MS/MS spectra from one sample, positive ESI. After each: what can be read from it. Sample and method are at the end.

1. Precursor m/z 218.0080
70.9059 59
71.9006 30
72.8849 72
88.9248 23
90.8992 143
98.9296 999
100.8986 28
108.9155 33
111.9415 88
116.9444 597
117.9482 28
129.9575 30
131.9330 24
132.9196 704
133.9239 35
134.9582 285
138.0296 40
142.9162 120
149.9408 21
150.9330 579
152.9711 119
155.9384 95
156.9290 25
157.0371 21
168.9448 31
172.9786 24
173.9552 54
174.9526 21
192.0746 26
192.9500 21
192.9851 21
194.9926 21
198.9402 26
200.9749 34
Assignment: Reads as inorganic or metal-containing ion. Retention 11 s.

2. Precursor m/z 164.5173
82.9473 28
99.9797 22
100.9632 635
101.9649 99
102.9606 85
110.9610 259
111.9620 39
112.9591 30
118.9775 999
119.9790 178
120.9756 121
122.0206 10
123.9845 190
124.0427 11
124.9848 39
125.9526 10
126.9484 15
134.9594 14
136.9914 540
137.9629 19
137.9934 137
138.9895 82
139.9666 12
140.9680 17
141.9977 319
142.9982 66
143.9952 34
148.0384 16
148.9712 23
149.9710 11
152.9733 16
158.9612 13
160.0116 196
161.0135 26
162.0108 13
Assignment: Reads as inorganic or metal-containing ion. Retention 12 s.

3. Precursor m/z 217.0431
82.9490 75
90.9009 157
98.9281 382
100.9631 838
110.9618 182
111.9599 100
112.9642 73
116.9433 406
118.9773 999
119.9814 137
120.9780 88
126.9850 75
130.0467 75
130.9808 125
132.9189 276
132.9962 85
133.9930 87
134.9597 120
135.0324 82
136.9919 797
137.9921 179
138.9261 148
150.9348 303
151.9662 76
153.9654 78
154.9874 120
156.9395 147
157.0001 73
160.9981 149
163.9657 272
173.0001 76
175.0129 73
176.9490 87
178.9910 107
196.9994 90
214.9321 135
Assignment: Reads as inorganic or metal-containing ion. Retention 13 s.

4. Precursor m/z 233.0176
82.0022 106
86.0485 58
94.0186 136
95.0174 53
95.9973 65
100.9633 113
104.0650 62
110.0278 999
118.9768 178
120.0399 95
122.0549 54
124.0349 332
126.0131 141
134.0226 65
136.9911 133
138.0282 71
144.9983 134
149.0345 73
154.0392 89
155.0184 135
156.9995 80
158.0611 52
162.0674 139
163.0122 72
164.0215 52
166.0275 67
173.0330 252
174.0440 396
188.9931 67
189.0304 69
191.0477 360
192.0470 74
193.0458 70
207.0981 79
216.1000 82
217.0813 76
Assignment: Probably not a sample metabolite as such: calcium adduct ion, CaC10H11NOS+. Retention 22 s.

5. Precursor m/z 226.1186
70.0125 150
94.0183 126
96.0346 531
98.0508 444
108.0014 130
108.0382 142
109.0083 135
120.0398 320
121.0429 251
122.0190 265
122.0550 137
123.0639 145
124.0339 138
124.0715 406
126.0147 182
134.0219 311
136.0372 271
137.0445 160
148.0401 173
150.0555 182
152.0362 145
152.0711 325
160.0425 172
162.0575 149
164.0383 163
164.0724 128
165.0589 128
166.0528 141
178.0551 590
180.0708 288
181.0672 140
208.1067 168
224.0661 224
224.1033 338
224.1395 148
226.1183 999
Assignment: Tentative composition C10H16N3O3+. Some main peaks are unassigned, so the spectrum may be mixed. Retention 39 s.

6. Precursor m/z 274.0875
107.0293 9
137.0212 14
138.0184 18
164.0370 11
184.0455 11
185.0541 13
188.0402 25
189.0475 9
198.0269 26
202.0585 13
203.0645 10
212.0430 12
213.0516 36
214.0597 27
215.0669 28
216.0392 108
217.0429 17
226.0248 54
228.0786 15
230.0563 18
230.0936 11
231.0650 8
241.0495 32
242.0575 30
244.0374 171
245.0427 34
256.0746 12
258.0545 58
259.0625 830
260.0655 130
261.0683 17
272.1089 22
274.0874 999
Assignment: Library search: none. No confident formula. Retention 42 s.

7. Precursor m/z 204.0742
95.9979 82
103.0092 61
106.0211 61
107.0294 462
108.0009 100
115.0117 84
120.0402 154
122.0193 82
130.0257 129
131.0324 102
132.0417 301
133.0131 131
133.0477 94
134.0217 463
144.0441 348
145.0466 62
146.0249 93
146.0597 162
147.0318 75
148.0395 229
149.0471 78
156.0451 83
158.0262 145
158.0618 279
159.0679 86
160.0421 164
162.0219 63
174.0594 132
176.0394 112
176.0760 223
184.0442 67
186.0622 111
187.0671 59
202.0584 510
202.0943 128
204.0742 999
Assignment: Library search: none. No confident formula. Mass differences fit H2O to 186.0622. Retention 43 s.

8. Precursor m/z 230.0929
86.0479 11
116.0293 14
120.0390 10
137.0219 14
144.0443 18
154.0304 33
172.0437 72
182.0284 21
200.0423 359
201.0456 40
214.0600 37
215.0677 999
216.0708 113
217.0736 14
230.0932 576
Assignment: Tentative composition C12H12N3O2+. Retention 59 s.
Peak assignments: 215.0677 = C11H9N3O2+•; 230.0932 = C12H12N3O2+ precursor

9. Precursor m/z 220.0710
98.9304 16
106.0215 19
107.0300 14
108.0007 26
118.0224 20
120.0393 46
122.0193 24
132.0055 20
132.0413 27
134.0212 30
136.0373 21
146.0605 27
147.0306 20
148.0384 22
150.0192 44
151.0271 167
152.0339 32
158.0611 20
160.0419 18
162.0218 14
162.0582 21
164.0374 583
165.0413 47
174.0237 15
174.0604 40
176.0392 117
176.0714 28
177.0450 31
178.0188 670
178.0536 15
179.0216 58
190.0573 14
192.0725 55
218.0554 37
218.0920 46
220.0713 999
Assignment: Tentative composition C10H10N3O3+. A better scan would help confirm this. Some main peaks are unassigned, so the spectrum may be mixed. Retention 59 s.

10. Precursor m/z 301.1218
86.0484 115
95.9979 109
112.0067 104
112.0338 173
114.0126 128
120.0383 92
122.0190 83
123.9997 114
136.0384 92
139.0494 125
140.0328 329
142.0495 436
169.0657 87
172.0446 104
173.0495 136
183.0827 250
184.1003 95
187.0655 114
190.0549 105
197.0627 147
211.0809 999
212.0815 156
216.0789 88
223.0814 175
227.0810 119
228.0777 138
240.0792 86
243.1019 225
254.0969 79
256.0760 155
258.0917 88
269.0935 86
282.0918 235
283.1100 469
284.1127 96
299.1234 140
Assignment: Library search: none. No confident formula. Mass differences fit H2O to 283.1100. Small ions: 142.0495 C6H8NO3+. Retention 63 s.

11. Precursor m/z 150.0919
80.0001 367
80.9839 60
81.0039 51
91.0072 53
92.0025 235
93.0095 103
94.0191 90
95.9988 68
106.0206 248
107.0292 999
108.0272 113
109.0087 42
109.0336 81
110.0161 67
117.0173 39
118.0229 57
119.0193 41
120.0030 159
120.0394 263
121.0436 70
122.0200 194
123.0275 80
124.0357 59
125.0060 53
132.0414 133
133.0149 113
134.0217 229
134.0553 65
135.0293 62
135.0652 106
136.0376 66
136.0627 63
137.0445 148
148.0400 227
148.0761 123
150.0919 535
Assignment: Tentative composition C9H12NO+. A better scan would help confirm this. Some main peaks are unassigned, so the spectrum may be mixed. Retention 76 s.

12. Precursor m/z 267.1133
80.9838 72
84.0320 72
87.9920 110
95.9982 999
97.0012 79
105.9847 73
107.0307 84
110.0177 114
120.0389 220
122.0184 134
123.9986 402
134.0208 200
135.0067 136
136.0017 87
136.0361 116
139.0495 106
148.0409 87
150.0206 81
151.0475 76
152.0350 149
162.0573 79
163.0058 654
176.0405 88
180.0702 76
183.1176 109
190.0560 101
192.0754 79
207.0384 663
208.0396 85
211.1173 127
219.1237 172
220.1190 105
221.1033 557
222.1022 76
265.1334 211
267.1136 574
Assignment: Probably not a sample metabolite as such: calcium adduct ion, CaC10H19N4O2+. Retention 84 s.

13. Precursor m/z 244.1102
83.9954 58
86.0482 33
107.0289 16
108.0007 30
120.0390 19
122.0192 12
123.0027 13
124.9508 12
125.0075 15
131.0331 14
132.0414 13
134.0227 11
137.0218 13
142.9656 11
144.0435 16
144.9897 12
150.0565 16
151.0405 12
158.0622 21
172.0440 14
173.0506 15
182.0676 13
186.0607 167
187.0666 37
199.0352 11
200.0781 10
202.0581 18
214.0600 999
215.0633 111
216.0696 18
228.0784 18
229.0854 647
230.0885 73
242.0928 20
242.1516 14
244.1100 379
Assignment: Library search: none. Tentative formulas, best first: C13H14N3O2+ 0.17. Retention 118 s.

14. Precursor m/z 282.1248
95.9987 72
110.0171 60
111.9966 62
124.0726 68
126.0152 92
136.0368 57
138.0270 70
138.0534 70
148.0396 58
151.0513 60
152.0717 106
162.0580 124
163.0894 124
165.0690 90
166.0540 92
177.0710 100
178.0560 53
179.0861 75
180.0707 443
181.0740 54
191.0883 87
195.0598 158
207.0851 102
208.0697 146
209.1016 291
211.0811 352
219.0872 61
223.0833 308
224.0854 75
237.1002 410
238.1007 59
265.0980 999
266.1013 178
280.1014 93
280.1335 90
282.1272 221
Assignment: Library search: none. No confident formula. Mass differences fit NH3 to 265.0980. Small ions: 152.0717 C8H10NO2+. Retention 129 s.

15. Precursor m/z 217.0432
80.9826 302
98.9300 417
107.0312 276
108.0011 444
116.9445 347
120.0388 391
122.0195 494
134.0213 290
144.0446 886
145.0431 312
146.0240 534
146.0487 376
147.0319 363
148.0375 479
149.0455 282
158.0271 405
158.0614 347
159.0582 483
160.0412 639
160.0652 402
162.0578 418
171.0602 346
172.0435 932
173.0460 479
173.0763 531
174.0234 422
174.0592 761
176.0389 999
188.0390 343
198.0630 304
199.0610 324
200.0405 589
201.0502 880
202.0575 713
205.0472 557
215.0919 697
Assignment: Reads as inorganic or metal-containing ion. A better scan would help confirm this. Retention 131 s.

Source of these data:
Mass spectrometer: impact HD
Study design: Bacterial strains (Paenibacillus peoriae, Pseudomonas fluorescens and an unknown Paenibacillus) were grown on ground coffee and sampled over a time course of 0 to 7 days. Coffee without inoculum serves as a matrix control.
Run details: time: day 0; material: ground coffee culture extract; extract: 50% methanol in water; run type: medium control
Project: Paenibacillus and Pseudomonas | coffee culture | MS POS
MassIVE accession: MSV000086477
